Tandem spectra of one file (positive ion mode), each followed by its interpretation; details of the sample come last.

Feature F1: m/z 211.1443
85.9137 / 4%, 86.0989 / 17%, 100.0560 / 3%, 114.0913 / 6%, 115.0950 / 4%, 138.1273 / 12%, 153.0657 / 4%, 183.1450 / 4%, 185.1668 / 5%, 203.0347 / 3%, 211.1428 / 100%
The ion is C11H19N2O2+. Observed at 6.2 min.

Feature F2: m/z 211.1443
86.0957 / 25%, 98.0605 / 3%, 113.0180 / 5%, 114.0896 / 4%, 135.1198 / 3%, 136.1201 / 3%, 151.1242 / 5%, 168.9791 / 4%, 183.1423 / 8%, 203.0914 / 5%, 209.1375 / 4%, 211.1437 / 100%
Ion C11H19N2O2+, likely [M+H]+ of C11H18N2O2; structure open. Observed at 6.2 min.

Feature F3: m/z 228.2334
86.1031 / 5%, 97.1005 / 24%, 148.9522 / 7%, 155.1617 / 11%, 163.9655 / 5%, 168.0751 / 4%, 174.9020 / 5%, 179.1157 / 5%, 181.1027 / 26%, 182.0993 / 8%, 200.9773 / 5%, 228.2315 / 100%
Ion formula probably C14H30NO+. A better scan would help confirm this. Observed at 6.3 min.

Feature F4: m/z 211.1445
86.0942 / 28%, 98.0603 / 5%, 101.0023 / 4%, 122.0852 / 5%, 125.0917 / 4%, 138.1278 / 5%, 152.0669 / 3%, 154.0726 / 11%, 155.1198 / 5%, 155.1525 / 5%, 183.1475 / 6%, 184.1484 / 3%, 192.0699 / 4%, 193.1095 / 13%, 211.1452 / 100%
Ion C11H19N2O2+, likely [M+H]+ of C11H18N2O2; structure open. Observed at 6.3 min.

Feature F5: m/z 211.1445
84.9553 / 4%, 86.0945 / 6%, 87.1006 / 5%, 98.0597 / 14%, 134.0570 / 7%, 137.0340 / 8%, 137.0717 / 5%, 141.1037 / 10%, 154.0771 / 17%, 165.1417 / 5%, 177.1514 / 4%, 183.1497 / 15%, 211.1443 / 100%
The ion is C11H19N2O2+. Observed at 6.4 min.

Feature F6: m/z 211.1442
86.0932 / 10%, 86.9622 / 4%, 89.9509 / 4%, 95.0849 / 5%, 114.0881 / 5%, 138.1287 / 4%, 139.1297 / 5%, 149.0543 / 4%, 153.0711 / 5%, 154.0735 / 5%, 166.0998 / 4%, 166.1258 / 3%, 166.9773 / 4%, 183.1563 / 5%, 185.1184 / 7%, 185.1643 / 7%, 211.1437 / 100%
Ion formula probably C11H19N2O2+. Observed at 6.4 min.

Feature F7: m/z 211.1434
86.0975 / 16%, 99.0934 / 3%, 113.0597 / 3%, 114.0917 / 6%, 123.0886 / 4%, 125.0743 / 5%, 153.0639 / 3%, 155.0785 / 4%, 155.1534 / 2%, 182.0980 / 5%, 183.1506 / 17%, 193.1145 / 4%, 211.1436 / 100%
Ion C11H19N2O2+, likely [M+H]+ of C11H18N2O2; structure open. Observed at 6.4 min.

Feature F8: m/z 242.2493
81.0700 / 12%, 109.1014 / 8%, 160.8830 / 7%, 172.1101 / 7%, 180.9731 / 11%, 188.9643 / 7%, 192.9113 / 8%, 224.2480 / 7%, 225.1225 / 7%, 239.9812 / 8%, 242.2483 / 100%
Ion formula probably C15H32NO+. A better scan would help confirm this. Observed at 6.5 min.

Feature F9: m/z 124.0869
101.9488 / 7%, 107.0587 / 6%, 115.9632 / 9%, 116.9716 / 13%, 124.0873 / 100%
Reads as inorganic or metal-containing ion. Observed at 6.6 min.

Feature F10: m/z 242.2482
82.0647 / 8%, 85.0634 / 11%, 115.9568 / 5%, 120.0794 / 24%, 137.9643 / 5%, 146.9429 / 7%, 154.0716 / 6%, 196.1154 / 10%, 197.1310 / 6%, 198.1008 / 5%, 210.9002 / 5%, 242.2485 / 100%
Ion formula probably C15H32NO+. A better scan would help confirm this. Observed at 6.6 min.

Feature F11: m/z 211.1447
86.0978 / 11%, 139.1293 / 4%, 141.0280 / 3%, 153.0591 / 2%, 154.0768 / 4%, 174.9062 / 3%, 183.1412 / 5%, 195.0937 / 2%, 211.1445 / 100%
The ion is C11H19N2O2+. A better scan would help confirm this. Observed at 6.8 min.

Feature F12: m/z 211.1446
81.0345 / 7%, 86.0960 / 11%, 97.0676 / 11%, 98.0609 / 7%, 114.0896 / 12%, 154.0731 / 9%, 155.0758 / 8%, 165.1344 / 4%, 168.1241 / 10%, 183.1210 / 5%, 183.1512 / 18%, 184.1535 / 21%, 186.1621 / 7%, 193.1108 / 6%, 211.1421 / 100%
The ion is C11H19N2O2+. Observed at 6.8 min.

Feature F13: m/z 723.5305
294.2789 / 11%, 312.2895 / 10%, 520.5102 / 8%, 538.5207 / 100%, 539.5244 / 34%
Tentative formulas, best first: C44H71N2O6+ 0.11; C37H76N2O9P+ 0.10. Observed at 7.0 min.

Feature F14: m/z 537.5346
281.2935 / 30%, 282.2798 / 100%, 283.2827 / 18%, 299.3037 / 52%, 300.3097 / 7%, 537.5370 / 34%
[M+H]+ of C34H68N2O2; a weak lead is N-[2-(hexadecanoylamino)ethyl]hexadecanamide, CCCCCCCCCCCCCCCC(=O)NCCNC(=O)CCCCCCCCCCCCCCC or something close to it. Class: Fatty Acyls. Observed at 7.5 min.
Peaks: 281.2935 = C18H37N2+ | 282.2798 = C18H36NO+ | 299.3037 = C18H39N2O+ | 537.5370 = precursor
Possible structures for C34H68N2O2 [M+H]+ (probability): N-[2-(hexadecanoylamino)ethyl]hexadecanamide, CCCCCCCCCCCCCCCC(=O)NCCNC(=O)CCCCCCCCCCCCCCC, p=67% | other, p=33%

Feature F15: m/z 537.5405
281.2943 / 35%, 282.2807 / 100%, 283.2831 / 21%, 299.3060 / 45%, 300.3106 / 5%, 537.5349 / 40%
Ion C34H69N2O2+, likely [M+H]+ of C34H68N2O2; structure open. Class: Fatty Acyls. Observed at 7.5 min.
Peaks: 281.2943 = C18H37N2+ | 282.2807 = C18H36NO+ | 299.3060 = C18H39N2O+ | 537.5349 = precursor
Possible structures for C34H68N2O2 [M+H]+ (probability): N-[2-(hexadecanoylamino)ethyl]hexadecanamide, CCCCCCCCCCCCCCCC(=O)NCCNC(=O)CCCCCCCCCCCCCCC, p=57% | other, p=43%

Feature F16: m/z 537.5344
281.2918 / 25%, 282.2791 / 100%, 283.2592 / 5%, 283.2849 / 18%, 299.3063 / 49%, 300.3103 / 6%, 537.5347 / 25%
[M+H]+ of C34H68N2O2; a weak lead is N-[2-(hexadecanoylamino)ethyl]hexadecanamide, CCCCCCCCCCCCCCCC(=O)NCCNC(=O)CCCCCCCCCCCCCCC or something close to it. Class: Fatty Acyls. Observed at 7.5 min.
Peaks: 282.2791 = C18H36NO+ | 299.3063 = C18H39N2O+ | 537.5347 = precursor
Possible structures for C34H68N2O2 [M+H]+ (probability): N-[2-(hexadecanoylamino)ethyl]hexadecanamide, CCCCCCCCCCCCCCCC(=O)NCCNC(=O)CCCCCCCCCCCCCCC, p=67% | other, p=33%

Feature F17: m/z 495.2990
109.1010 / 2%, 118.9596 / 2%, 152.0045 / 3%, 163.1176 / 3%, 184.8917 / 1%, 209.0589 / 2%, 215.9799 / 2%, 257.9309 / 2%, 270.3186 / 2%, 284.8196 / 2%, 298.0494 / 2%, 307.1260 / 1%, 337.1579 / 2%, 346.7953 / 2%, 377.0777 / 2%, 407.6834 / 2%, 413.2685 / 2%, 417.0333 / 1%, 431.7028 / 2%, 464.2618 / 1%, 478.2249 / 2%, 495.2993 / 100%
The ion is C29H45NaO3P+. Another ion of the same compound would help confirm this. Observed at 7.6 min.

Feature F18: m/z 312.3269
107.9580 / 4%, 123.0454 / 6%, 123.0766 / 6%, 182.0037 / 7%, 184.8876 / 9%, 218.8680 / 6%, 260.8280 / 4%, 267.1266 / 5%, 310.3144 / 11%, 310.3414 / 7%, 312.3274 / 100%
Ion formula probably C20H42NO+. A better scan would help confirm this. Observed at 7.7 min.

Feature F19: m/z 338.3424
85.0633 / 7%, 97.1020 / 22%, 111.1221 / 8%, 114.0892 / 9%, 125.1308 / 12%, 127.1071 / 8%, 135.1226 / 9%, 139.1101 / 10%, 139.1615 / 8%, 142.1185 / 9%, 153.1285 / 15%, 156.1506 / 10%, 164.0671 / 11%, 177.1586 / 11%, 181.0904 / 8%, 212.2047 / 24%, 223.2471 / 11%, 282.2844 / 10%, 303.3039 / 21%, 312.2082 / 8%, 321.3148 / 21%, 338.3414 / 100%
The ion is C22H44NO+. Observed at 7.7 min.

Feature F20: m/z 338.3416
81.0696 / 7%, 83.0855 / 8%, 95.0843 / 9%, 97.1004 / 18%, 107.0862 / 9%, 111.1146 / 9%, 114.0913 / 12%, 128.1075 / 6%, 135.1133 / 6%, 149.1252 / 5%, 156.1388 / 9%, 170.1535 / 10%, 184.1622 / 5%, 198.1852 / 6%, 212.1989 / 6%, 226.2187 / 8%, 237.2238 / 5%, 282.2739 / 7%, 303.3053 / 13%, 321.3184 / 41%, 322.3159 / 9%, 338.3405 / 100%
The ion is C22H44NO+. Class: Fatty Acyls. Observed at 7.8 min.
Peaks: 81.0696 = C6H9+ | 83.0855 = C6H11+ | 95.0843 = C7H11+ | 97.1004 = C7H13+ | 107.0862 = C8H11+ | 114.0913 = C6H12NO+ | 128.1075 = C7H14NO+ | 156.1388 = C9H18NO+ (C13H26 lost) | 170.1535 = C10H20NO+ (C12H24 lost) | 198.1852 = C12H24NO+ (C10H20 lost) | 303.3053 = C22H39+ (H2O + NH3 lost) | 338.3405 = precursor

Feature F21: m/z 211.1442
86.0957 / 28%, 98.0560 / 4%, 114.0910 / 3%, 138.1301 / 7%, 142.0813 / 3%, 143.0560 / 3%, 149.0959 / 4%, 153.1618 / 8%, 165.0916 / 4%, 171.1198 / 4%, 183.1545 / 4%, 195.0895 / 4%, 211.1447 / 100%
Ion C11H19N2O2+, likely [M+H]+ of C11H18N2O2; structure open. Class: Carboxylic acids and derivatives. Observed at 7.9 min.
Peaks: 86.0957 = C5H12N+ (C6H7NO2 lost) | 114.0910 = C6H12NO+ (C5H7NO lost) | 149.0959 = C10H13O+ (CH6N2O lost) | 165.0916 = C10H13O2+ (CH6N2 lost) | 211.1447 = precursor
Possible structures for C11H18N2O2 [M+H]+ (probability): Cyclo(proline-leucine), CC(C)CC1NC(=O)C2CCCN2C1=O, p=21% | CCCCC1NC(=O)C2CCCN2C1=O, p=5% | other, p=74%

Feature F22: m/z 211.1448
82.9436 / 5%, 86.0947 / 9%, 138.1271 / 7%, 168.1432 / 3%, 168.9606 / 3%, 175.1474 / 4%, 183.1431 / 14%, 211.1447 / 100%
Ion formula probably C11H19N2O2+. Observed at 7.9 min.

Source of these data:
Source given for the study: Homo sapiens
Instrument: maXis
This injection: setting: anaerobic; material: culture supernatant; method: C18 reverse phase, positive ESI, maXis Impact HD; extract: SPE, 100% methanol elution; medium: tryptic soy broth
Data set: HMP cultures full set
Accession: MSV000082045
